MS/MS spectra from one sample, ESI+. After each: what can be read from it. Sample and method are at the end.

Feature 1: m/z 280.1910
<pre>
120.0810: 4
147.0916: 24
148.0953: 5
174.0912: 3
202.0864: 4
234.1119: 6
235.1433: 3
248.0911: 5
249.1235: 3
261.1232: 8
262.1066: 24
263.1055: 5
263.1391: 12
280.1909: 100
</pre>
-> Ion formula probably C16H26NO3+. This scan alone may not settle the call. Observed at 3.5 min.

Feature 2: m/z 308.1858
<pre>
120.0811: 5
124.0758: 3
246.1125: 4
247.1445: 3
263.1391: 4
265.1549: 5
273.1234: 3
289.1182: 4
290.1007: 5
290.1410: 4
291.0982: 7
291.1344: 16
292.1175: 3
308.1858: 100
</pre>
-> Ion formula C17H26NO4+; adduct and structure open. This scan alone may not settle the call. Observed at 3.5 min.

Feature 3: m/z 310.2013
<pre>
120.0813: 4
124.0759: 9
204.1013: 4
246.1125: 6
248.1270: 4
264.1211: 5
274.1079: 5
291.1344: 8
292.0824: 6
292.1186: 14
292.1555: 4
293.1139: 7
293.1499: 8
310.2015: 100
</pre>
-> Ion formula C17H28NO4+; adduct and structure open. This scan alone may not settle the call. Observed at 3.6 min.

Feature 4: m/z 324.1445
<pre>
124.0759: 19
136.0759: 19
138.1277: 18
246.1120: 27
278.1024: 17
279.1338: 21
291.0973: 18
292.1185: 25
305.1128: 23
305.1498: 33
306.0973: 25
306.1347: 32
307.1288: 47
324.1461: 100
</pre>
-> Ion formula C16H22NO6+; adduct and structure open. This scan alone may not settle the call. Observed at 3.6 min.

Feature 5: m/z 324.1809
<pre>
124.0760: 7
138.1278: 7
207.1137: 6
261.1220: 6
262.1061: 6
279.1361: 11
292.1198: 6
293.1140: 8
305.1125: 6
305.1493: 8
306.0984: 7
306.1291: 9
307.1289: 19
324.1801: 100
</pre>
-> Ion formula probably C17H26NO5+. Observed at 3.5 min.

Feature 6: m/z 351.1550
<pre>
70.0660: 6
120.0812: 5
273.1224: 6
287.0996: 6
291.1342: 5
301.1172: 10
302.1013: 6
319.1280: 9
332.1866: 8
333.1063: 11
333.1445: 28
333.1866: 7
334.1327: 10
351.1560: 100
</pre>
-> Ion formula C17H23N2O6+; adduct and structure open. This scan alone may not settle the call. Estimated probability 0.91. Observed at 3.5 min.
Ranked candidates for C17H22N2O6 [M+H]+: NC1C2C(CC(=O)O)OCC=C3CN4CCC1(C(=O)C(=O)O)C4CC32, p=24%; COCCNC(=O)c1c(-c2ccc(OC)c(OC)c2)noc1C(C)O, p=7%; something else, p=69%
Annotated peaks: 70.0660 C4H8N+; 120.0812 C8H10N+; 273.1224 C12H19NO6+•; 291.1342 C15H19N2O4+; 333.1445 C17H21N2O5+; 351.1560 C17H23N2O6+ precursor

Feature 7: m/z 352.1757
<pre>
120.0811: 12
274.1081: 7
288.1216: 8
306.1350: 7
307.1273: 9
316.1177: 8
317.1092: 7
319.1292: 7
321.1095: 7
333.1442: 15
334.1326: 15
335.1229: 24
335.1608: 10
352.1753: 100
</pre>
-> Ion formula probably C18H26NO6+. This spectrum alone may not be enough to confirm it. Observed at 3.6 min.

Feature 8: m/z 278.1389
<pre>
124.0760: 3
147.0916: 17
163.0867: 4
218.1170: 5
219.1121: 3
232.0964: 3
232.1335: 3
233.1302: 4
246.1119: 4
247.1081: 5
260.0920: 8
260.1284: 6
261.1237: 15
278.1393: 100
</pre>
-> Ion formula probably C15H20NO4+. This scan alone may not settle the call. Observed at 3.6 min.

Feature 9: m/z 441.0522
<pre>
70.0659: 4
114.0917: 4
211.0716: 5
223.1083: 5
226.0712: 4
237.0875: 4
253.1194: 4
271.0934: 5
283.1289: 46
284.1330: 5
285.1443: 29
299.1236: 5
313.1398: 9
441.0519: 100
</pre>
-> Low-mass fragments fit 114.0917 C6H12NO+, 70.0659 C4H8N+. No confident formula. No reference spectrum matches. Observed at 3.6 min.

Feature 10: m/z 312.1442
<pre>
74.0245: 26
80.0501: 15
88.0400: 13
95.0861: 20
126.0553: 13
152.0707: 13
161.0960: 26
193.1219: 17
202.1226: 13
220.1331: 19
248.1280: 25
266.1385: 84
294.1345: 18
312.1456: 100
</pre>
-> Likely formula C15H21NO6 ([M+H]+, ion C15H22NO6+). Estimated probability 0.97. Observed at 3.6 min.
Ranked candidates for C15H21NO6 [M+H]+: Domoic acid, CC(=CC=CC(C)C(=O)O)C1CNC(C(=O)O)C1CC(=O)O, p=11%; something else, p=89%
Annotated peaks: 74.0245 C2H4NO2+; 80.0501 C5H6N+; 88.0400 C3H6NO2+; 95.0861 C7H11+; 126.0553 C6H8NO2+; 152.0707 C8H10NO2+; 161.0960 C11H13O+; 193.1219 C12H17O2+; 202.1226 C13H16NO+; 220.1331 C13H18NO2+; 248.1280 C14H18NO3+; 294.1345 C15H20NO5+; 312.1456 C15H22NO6+ precursor

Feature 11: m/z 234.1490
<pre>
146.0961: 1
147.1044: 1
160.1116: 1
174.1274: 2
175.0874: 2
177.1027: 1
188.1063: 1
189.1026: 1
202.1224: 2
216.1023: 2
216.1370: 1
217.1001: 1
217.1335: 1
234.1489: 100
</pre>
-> Ion formula C14H20NO2+; adduct and structure open. Estimated probability 0.99. Observed at 3.6 min.
Annotated peaks: 146.0961 C10H12N+; 147.1044 C10H13N+•; 160.1116 C11H14N+; 174.1274 C12H16N+; 202.1224 C13H16NO+; 234.1489 C14H20NO2+ precursor

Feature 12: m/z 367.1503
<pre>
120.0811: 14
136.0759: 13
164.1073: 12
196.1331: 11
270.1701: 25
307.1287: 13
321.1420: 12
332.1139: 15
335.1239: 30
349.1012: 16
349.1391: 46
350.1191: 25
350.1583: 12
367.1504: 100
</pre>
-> Ion formula probably C17H23N2O7+. Estimated probability 0.81. Observed at 3.6 min.
Annotated peaks: 120.0811 C8H10N+; 136.0759 C8H10NO+; 164.1073 C10H14NO+; 196.1331 C11H18NO2+; 332.1139 C17H18NO6+; 335.1239 C16H19N2O6+; 367.1504 C17H23N2O7+ precursor

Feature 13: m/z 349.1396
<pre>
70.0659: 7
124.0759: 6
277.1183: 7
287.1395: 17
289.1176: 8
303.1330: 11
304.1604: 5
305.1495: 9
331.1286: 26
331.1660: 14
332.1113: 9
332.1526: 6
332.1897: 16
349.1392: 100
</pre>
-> Ion formula C17H21N2O6+; adduct and structure open. This scan alone may not settle the call. Estimated probability 0.95. Observed at 3.5 min.
Annotated peaks: 70.0659 C4H8N+; 124.0759 C7H10NO+; 277.1183 C14H17N2O4+; 287.1395 C16H19N2O3+; 305.1495 C16H21N2O4+; 349.1392 C17H21N2O6+ precursor

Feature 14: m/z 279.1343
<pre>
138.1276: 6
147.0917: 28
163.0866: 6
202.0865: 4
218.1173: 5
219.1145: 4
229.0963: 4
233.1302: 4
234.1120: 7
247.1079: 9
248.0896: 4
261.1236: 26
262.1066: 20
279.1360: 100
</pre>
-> Likely formula C14H18N2O4 ([M+H]+, ion C14H19N2O4+). Estimated probability 0.76. Observed at 3.6 min.
Annotated peaks: 138.1276 C9H16N+; 147.0917 C9H11N2+; 163.0866 C9H11N2O+; 202.0865 C12H12NO2+; 218.1173 C13H16NO2+; 219.1145 C12H15N2O2+; 247.1079 C13H15N2O3+; 261.1236 C14H17N2O3+; 279.1360 C14H19N2O4+ precursor

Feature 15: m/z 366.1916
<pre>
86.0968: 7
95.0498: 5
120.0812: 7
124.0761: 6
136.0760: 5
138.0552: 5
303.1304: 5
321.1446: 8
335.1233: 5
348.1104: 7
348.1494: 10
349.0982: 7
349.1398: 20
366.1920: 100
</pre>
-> Ion formula probably C19H28NO6+. Observed at 3.5 min.

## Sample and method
Source given for the study: environmental samples
Preparation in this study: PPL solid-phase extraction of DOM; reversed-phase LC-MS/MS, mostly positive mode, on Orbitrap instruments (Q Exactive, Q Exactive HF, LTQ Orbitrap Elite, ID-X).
Sample metadata: method: laboratory 12; extract: PPL solid-phase extraction; material: marine dissolved organic matter, PPL extract
Project: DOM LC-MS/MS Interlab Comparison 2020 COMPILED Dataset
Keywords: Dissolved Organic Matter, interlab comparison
